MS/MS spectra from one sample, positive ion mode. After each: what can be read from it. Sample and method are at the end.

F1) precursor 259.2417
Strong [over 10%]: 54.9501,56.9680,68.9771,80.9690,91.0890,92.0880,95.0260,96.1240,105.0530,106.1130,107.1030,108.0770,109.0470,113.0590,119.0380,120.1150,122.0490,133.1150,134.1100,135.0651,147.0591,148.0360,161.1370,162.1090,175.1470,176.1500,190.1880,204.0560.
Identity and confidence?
Composition C19H31+; not identified further. This scan alone may not settle the call. Much of the strong signal is not assigned to this ion. It comes off at 24.5 min.

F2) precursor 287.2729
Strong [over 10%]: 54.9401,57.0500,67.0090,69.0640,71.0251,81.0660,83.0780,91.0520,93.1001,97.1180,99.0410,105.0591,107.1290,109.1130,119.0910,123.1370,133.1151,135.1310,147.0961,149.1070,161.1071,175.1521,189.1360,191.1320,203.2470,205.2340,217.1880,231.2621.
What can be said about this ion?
No confident match or formula. It comes off at 24.4 min.

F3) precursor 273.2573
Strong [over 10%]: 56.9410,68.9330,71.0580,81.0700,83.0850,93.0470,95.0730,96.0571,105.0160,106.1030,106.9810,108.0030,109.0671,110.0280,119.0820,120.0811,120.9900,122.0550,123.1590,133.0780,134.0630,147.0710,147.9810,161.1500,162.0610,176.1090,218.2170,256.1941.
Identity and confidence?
Unknown. It comes off at 24.5 min.

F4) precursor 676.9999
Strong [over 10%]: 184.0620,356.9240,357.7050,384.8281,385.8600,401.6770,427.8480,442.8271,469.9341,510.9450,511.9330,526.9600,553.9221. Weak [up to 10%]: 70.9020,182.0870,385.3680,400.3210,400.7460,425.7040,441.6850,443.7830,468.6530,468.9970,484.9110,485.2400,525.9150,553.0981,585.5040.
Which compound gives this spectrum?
Likely inorganic or metal-containing ion. Confidence 0.65. It comes off at 24.5 min.

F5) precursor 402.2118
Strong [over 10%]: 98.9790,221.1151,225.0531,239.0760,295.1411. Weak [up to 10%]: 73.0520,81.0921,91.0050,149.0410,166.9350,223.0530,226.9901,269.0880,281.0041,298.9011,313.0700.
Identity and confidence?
Likely siloxane background ion. This scan alone may not settle the call. Confidence 0.93. It comes off at 24.4 min.

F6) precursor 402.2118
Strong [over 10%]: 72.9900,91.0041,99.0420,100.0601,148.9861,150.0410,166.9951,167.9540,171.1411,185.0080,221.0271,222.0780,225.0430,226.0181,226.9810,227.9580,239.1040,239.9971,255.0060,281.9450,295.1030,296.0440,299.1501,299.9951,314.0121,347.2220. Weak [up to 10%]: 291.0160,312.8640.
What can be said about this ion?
Likely siloxane background ion. This scan alone may not settle the call. Confidence 0.93. It comes off at 24.5 min.

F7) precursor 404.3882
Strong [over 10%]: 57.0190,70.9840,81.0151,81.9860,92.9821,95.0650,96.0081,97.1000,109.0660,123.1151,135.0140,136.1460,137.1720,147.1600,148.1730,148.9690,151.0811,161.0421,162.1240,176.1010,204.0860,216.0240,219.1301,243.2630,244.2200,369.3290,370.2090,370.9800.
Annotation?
Unknown. It comes off at 24.4 min.

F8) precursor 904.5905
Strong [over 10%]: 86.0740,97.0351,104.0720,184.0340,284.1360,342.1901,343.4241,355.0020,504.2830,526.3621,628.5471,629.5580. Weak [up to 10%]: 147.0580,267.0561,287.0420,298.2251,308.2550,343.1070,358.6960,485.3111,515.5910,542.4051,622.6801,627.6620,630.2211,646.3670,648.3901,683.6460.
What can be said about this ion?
Tentative composition C47H87NO13P+. Confidence 0.57. It comes off at 24.5 min.
Fragment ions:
628.5471 C37H74NO6+
542.4051 C30H56NO7+
504.2830 C25H45O8P+•
485.3111 C26H45O8+
342.1901 C17H28NO6+

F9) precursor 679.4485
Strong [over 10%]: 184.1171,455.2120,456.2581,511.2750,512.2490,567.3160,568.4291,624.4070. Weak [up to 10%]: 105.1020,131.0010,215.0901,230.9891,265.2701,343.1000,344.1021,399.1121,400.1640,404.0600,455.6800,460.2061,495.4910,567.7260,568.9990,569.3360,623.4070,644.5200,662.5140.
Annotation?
Tentative composition C42H64O5P+. This scan alone may not settle the call. Much of the strong signal is not assigned to this ion. It comes off at 24.5 min.

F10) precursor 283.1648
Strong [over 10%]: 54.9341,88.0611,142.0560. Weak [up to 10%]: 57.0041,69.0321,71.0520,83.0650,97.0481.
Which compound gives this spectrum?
Tentative composition C14H23N2O4+. This scan alone may not settle the call. Much of the strong signal is not assigned to this ion. It comes off at 24.5 min.

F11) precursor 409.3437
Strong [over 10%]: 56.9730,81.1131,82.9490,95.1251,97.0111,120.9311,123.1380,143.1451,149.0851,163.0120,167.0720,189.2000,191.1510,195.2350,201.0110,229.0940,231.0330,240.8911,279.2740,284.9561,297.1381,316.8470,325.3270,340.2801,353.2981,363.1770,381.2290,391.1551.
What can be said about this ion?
Composition C27H46NaO+; not identified further. This ion alone may not settle the call. It comes off at 24.4 min.

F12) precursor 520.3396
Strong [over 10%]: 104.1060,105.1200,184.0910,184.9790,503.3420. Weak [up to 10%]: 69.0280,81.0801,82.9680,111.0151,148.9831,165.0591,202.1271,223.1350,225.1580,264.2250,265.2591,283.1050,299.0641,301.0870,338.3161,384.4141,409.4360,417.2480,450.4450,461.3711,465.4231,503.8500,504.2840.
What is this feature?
C26H51NO7P+; most likely C26H50NO7P as [M+H]+. No structure assigned. Much of the strong signal is not assigned to this ion. It comes off at 24.5 min.

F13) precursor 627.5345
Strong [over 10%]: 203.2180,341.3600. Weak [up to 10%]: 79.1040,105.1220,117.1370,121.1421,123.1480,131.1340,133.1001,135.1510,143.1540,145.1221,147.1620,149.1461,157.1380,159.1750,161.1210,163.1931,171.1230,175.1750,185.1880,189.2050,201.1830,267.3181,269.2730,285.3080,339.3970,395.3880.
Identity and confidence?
Tentative composition C41H71O4+. Much of the strong signal is not assigned to this ion. It comes off at 24.5 min.

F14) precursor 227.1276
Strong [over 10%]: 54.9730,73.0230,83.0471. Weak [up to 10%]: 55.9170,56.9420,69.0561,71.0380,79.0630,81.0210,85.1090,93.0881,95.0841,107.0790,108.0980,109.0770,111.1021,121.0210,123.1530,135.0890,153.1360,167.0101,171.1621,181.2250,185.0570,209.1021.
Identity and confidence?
Composition C12H19O4+; not identified further. This scan alone may not settle the call. Much of the strong signal is not assigned to this ion. It comes off at 24.5 min.

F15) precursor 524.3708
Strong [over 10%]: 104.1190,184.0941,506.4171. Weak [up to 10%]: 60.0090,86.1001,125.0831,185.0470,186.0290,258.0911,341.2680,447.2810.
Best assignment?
Tentative composition C26H55NO7P+. This scan alone may not settle the call. It comes off at 24.5 min.

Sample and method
Species: Homo sapiens
Instrument: Orbitrap Eclipse
Study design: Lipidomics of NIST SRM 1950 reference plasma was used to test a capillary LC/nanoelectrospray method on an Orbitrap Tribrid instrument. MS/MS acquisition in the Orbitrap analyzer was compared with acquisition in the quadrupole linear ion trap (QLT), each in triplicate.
Method: MS/MS in quadrupole linear ion trap
Material: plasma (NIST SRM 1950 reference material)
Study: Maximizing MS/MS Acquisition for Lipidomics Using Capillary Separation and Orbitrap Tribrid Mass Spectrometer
Keywords: lipidomics, nanoLC, tribrid instrument
Repository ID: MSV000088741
